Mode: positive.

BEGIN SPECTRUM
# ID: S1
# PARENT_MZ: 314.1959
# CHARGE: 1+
88.0395; 69 = C3H6NO2+
95.0493; 13 = C6H7O+
124.1120; 69 = C8H14N+
133.1010; 35 = C10H13+
139.1114; 15 = C9H15O+
145.1008; 15 = C11H13+
159.1173; 13 = C12H15+
233.1174; 39 = C14H17O3+ (loss of C2H11NO2)
256.1924; 13
261.1120; 44
261.1488; 14 = C16H21O3+ (loss of 2 H2O + NH3)
278.1425; 14
278.1736; 14
279.1225; 100
279.1561; 15
296.1850; 56 = C16H26NO4+ (loss of H2O)
296.2220; 30
297.1336; 73
END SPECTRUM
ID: Ion formula probably C16H28NO5+. This ion alone may not settle the call. Retention 221 s.

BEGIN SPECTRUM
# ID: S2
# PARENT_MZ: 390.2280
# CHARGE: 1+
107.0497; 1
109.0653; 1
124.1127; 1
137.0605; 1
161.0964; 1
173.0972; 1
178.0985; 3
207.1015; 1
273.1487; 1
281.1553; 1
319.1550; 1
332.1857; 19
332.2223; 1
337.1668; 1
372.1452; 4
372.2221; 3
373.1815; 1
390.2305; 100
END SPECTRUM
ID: By mass alone: 109.0653 C7H9O+, 107.0497 C7H7O+. Ranked ion formulas (unconfirmed): C22H32NO5+, score 0.37. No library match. Retention 224 s.

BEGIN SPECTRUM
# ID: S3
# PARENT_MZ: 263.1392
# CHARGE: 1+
109.0648; 9 = C7H9O+
110.0600; 11 = C6H8NO+
122.0602; 5 = C7H8NO+
124.0758; 30 = C7H10NO+
126.0911; 6 = C7H12NO+
140.0707; 9 = C7H10NO2+
143.0855; 7 = C11H11+
147.1169; 10 = C11H15+
157.1015; 7 = C12H13+
176.1071; 27 = C11H14NO+ (loss of C3H5NO2)
200.1072; 7 = C13H14NO+ (loss of CH5NO2)
202.1231; 18 = C13H16NO+ (loss of CH3NO2)
218.1178; 26 = C13H16NO2+ (loss of CH3NO)
228.1022; 10 = C14H14NO2+ (loss of H2O + NH3)
235.1446; 7 = C13H19N2O2+ (loss of CO)
245.1304; 63
246.1124; 35 = C14H16NO3+ (loss of NH3)
263.1383; 100 = C14H19N2O3+ precursor
END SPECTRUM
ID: Ion formula C14H19N2O3+; adduct and structure open. Retention 227 s.

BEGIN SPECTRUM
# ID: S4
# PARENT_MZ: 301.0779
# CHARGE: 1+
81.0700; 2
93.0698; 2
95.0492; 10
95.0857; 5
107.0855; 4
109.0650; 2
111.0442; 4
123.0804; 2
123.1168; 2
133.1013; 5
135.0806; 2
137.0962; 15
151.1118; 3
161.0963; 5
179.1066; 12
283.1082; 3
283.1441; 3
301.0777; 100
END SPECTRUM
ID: By mass alone: 137.0962 C9H13O+, 135.0806 C9H11O+, 123.0804 C8H11O+, 111.0442 C6H7O2+, 109.0650 C7H9O+, 107.0855 C8H11+, 95.0857 C7H11+, 95.0492 C6H7O+, 93.0698 C7H9+, 81.0700 C6H9+. Ranked ion formulas (unconfirmed): C13H18ClN2O2S+, score 0.09. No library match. Retention 215 s.

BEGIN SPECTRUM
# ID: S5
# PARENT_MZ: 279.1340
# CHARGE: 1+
107.0856; 5 = C8H11+
109.0650; 8 = C7H9O+
110.0603; 5 = C6H8NO+
124.0759; 11 = C7H10NO+
145.1015; 6 = C11H13+
147.0918; 18 = C9H11N2+
149.0234; 7 = C8H5O3+
175.0872; 19 = C10H11N2O+
216.1032; 8
233.1276; 8 = C13H17N2O2+ (loss of CH2O2)
234.1128; 8 = C13H16NO3+ (loss of CH3NO)
243.1121; 9 = C14H15N2O2+ (loss of 2 H2O)
243.1386; 5
244.0968; 22 = C14H14NO3+ (loss of H2O + NH3)
261.1230; 25 = C14H17N2O3+ (loss of H2O)
261.1594; 35
262.1062; 10 = C14H16NO4+ (loss of NH3)
279.1332; 100 = C14H19N2O4+ precursor
END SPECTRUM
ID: Ion formula probably C14H19N2O4+. Retention 217 s.

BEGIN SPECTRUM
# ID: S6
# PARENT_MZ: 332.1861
88.0394; 23 = C3H6NO2+
133.1013; 5 = C10H13+
139.1119; 6 = C9H15O+
146.0964; 23 = C10H12N+
197.1193; 7 = C14H15N+•
209.1533; 6 = C13H21O2+
210.1278; 5 = C15H16N+
212.1435; 7 = C15H18N+
224.1435; 5 = C16H18N+
225.1511; 6 = C16H19N+•
227.1636; 4 = C13H23O3+
251.1290; 4 = C14H19O4+ (loss of C5H7N)
252.1594; 7 = C14H22NO3+ (loss of C5H4O)
278.1755; 3 = C16H24NO3+ (loss of C3H2O)
279.1222; 3
296.1871; 15
314.1967; 34
332.1859; 100 = C19H26NO4+ precursor
END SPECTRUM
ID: Ion formula probably C19H26NO4+. A better scan would help confirm this. Retention 222 s.

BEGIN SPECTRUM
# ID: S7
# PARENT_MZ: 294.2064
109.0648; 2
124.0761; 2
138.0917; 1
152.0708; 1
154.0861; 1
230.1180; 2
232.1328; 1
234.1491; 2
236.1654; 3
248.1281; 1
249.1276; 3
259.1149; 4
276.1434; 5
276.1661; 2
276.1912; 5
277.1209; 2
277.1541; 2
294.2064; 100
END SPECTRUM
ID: C17H28NO3+; most likely C17H27NO3 as [M+H]+. No structure assigned. Retention 213 s.

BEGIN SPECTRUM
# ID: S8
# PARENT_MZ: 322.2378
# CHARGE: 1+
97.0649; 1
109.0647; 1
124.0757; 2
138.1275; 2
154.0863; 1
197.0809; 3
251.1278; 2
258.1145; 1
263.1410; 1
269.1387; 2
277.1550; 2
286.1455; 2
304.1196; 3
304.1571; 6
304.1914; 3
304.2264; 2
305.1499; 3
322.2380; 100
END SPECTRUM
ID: Ion formula probably C19H32NO3+. A better scan would help confirm this. Retention 232 s.

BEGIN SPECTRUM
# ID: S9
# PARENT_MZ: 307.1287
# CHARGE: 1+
95.0494; 17 = C6H7O+
124.0759; 15 = C7H10NO+
140.0707; 50 = C7H10NO2+
145.1008; 13 = C11H13+
157.1014; 14 = C12H13+
168.0657; 22 = C8H10NO3+
201.1277; 13 = C14H17O+
229.1221; 13
243.1384; 14
246.1123; 13 = C14H16NO3+ (loss of CH3NO2)
261.1240; 53 = C14H17N2O3+ (loss of CH2O2)
262.1074; 15 = C14H16NO4+ (loss of CH3NO)
279.1340; 65 = C14H19N2O4+ (loss of CO)
289.1165; 47
289.1521; 72
290.1024; 21 = C15H16NO5+ (loss of NH3)
290.1414; 17
307.1275; 100 = C15H19N2O5+ precursor
END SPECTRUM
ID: Ion formula probably C15H19N2O5+. Retention 224 s.

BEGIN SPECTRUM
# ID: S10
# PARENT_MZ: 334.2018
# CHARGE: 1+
109.0648; 1 = C7H9O+
136.0758; 1 = C8H10NO+
160.1118; 1 = C11H14N+
176.1436; 1 = C12H18N+
182.1180; 10 = C10H16NO2+
234.1484; 1 = C14H20NO2+
236.1644; 2 = C14H22NO2+ (loss of C5H6O2)
281.1387; 1
289.1542; 1
293.1500; 1
298.1462; 1
299.1430; 1
316.1231; 2
316.1613; 4
316.1931; 2
317.1129; 1
317.1482; 2
334.2016; 100 = C19H28NO4+ precursor
END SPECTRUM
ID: Ion formula probably C19H28NO4+. Retention 205 s.

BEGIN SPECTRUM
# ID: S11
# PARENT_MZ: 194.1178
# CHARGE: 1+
122.0602; 1 = C7H8NO+ (loss of C4H8O)
124.0757; 1 = C7H10NO+ (loss of C4H6O)
131.0855; 2 = C10H11+ (loss of CH5NO2)
134.0600; 2 = C8H8NO+ (loss of C3H8O)
135.0441; 21 = C8H7O2+ (loss of C3H9N)
136.0758; 6 = C8H10NO+ (loss of C3H6O)
138.0551; 2 = C7H8NO2+ (loss of C4H8)
138.0910; 2 = C8H12NO+ (loss of C3H4O)
148.0757; 3 = C9H10NO+ (loss of C2H6O)
149.0963; 4 = C10H13O+ (loss of CH3NO)
150.0917; 3 = C9H12NO+ (loss of C2H4O)
158.0599; 4
166.0865; 1 = C9H12NO2+ (loss of C2H4)
166.1229; 3 = C10H16NO+ (loss of CO)
176.0706; 12
176.1068; 13 = C11H14NO+ (loss of H2O)
177.0909; 2 = C11H13O2+ (loss of NH3)
194.1177; 100 = C11H16NO2+ precursor
END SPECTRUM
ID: C11H16NO2+; most likely C11H15NO2 as [M+H]+. No structure assigned. Retention 209 s.

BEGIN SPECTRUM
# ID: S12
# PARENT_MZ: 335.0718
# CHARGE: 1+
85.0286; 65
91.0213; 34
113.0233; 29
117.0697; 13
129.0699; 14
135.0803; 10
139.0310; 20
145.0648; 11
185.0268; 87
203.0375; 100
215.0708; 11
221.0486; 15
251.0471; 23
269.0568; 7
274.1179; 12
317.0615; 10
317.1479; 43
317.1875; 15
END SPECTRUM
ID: Probably not a sample metabolite as such: calcium adduct ion, CaC11H21NO6S+. Retention 202 s.

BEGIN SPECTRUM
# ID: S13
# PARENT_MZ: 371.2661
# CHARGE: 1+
81.0702; 8 = C6H9+
83.0494; 8 = C5H7O+
100.1120; 9 = C6H14N+
111.0440; 19 = C6H7O2+
123.0805; 8 = C8H11O+
128.0706; 11 = C6H10NO2+
140.0708; 7 = C7H10NO2+
182.1541; 19 = C11H20NO+
209.1643; 8 = C12H21N2O+
210.1491; 100 = C12H20NO2+
227.1759; 19 = C12H23N2O2+
244.2021; 20 = C12H26N3O2+
299.1288; 9
318.1397; 10
336.1513; 19
337.2129; 23
354.1624; 31
354.2386; 49 = C18H32N3O4+ (loss of NH3)
END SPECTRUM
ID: [M+H]+ of C18H34N4O4; best candidate, uncertain: N'-[6-[(6-amino-6-oxohexanoyl)amino]hexyl]hexanediamide, NC(=O)CCCCC(=O)NCCCCCCNC(=O)CCCCC(N)=O. A better scan would help confirm this. Retention 206 s.
Structure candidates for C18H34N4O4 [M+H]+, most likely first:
- N'-[6-[(6-amino-6-oxohexanoyl)amino]hexyl]hexanediamide, NC(=O)CCCCC(=O)NCCCCCCNC(=O)CCCCC(N)=O, p=67%
- not listed, p=33%

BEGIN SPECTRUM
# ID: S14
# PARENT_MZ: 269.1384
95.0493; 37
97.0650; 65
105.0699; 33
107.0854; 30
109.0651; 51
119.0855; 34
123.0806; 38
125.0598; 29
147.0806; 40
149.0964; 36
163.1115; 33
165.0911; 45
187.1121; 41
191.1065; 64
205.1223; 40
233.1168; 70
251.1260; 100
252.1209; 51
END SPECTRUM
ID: Losses from the precursor: 2 H2O to 233.1168, CH2O2 + H2O to 205.1223, C6H10O4 to 123.0806, C6H10O5 to 107.0854. By mass alone: 149.0964 C10H13O+, 125.0598 C7H9O2+, 123.0806 C8H11O+, 119.0855 C9H11+, 109.0651 C7H9O+, 107.0854 C8H11+, 105.0699 C8H9+, 97.0650 C6H9O+, 95.0493 C6H7O+. Formula: undetermined. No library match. Retention 228 s.

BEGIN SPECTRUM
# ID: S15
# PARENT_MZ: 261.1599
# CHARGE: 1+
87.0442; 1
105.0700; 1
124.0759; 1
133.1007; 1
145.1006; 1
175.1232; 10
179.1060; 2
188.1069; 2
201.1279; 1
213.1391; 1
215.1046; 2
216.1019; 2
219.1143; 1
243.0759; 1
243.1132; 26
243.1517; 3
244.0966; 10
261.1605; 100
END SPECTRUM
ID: C15H21N2O2+; most likely C15H20N2O2 as [M+H]+. No structure assigned. Retention 214 s.

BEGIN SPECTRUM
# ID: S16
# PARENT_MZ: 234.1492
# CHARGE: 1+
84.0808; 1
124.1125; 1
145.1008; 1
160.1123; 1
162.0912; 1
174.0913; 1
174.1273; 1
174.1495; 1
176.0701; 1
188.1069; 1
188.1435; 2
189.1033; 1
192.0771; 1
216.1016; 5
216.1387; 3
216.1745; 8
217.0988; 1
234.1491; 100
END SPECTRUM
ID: Ion formula probably C14H20NO2+. Retention 201 s.

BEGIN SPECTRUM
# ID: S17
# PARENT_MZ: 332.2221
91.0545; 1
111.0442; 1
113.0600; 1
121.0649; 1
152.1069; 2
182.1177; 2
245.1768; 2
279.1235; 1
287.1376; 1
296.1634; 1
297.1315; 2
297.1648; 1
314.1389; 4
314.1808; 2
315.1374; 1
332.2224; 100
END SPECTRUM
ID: Ion formula probably C20H30NO3+. A better scan would help confirm this. Retention 232 s.

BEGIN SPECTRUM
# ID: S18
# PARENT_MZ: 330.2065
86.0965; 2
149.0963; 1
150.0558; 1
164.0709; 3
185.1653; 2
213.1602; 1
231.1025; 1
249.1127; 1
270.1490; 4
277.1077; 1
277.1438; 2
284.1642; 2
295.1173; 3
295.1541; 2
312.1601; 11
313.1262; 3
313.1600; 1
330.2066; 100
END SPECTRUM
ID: Ion formula probably C20H28NO3+. A better scan would help confirm this. Retention 220 s.

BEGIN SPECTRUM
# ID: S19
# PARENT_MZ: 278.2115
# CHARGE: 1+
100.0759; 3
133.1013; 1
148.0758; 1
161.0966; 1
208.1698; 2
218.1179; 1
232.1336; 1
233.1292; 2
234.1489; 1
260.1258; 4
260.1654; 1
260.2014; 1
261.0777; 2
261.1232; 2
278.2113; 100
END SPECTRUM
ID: Ion formula probably C17H28NO2+. This ion alone may not settle the call. Retention 215 s.

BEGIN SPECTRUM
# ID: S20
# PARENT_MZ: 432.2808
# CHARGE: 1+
87.0442; 5 = C4H7O2+
89.0598; 100 = C4H9O2+
131.0704; 2
133.0860; 72 = C6H13O3+
177.1123; 18 = C8H17O4+
221.1385; 3
371.2270; 3
415.2539; 20 = C18H39O10+ (loss of NH3)
END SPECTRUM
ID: Likely Nonaethylene glycol, OCCOCCOCCOCCOCCOCCOCCOCCOCCO (C18H38O10, [M+NH4]+). Retention 230 s.
Structure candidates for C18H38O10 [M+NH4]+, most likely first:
- Nonaethylene glycol, OCCOCCOCCOCCOCCOCCOCCOCCOCCO, p=88%
- not listed, p=12%

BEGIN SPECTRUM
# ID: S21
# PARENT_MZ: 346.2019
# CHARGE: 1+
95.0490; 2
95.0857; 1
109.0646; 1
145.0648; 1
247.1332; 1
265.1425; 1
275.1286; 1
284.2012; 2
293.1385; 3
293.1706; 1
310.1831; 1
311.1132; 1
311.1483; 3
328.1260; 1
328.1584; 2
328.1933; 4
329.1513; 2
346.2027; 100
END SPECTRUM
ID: By mass alone: 109.0646 C7H9O+, 95.0857 C7H11+, 95.0490 C6H7O+. Formula: undetermined. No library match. Retention 231 s.

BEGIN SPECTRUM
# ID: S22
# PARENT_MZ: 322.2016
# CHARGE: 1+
82.0653; 4 = C5H8N+
86.0603; 1 = C4H8NO+
124.0755; 1 = C7H10NO+
135.0802; 2 = C9H11O+
138.1278; 3 = C9H16N+
154.0864; 11 = C8H12NO2+
223.1694; 3 = C14H23O2+ (loss of C4H5NO2)
251.1282; 1 = C14H19O4+ (loss of C4H9N)
269.1383; 5
277.1538; 1
286.1462; 2
287.1492; 2
304.1224; 3
304.1570; 6
304.1919; 5 = C18H26NO3+ (loss of H2O)
305.1107; 2
305.1493; 6
322.2011; 100 = C18H28NO4+ precursor
END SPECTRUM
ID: Ion formula probably C18H28NO4+. Retention 203 s.

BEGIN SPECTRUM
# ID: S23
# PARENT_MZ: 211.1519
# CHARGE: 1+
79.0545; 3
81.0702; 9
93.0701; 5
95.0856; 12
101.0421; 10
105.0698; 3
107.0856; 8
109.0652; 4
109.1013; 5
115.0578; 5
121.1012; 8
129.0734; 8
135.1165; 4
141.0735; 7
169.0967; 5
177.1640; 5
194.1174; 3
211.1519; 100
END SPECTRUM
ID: Losses from the precursor: H2S to 177.1640. By mass alone: 135.1165 C10H15+, 121.1012 C9H13+, 109.1013 C8H13+, 107.0856 C8H11+, 95.0856 C7H11+, 93.0701 C7H9+, 81.0702 C6H9+, 79.0545 C6H7+. Formula: undetermined. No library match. Retention 203 s.

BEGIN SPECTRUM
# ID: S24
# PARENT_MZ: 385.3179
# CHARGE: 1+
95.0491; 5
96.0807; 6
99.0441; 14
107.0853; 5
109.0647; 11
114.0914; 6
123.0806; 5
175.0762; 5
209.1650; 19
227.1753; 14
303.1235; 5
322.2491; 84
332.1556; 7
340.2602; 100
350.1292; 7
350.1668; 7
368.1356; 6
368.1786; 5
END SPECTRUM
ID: Losses from the precursor: C2H7N to 340.2602. By mass alone: 123.0806 C8H11O+, 114.0914 C6H12NO+, 109.0647 C7H9O+, 99.0441 C5H7O2+, 96.0807 C6H10N+, 95.0491 C6H7O+. Ranked ion formulas (unconfirmed): C20H41N4O3+, score 0.26. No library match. Retention 226 s.

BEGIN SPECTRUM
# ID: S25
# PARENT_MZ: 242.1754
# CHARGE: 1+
81.0699; 4 = C6H9+
93.0699; 4 = C7H9+
105.0700; 12 = C8H9+
121.1011; 4 = C9H13+
133.1011; 4 = C10H13+
137.0965; 4 = C9H13O+
138.1000; 4
179.1069; 6 = C11H15O2+ (loss of C2H9NO)
182.1172; 5 = C10H16NO2+ (loss of C3H8O)
196.1695; 64 = C12H22NO+ (loss of CH2O2)
198.1032; 4
200.1423; 4
206.1188; 5
207.1016; 12
224.1276; 21
224.1638; 4 = C13H22NO2+ (loss of H2O)
225.1125; 15
242.1748; 100 = C13H24NO3+ precursor
END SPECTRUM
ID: C13H24NO3+; most likely C13H23NO3 as [M+H]+. No structure assigned. Retention 226 s.

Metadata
Source given for the study: environmental samples
MS platform: Q Exactive
Material: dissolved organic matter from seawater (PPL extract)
Extract: solid phase extraction (PPL), methanol
Method: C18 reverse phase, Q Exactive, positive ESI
Dataset: Lab ETNP 2017 and 2018
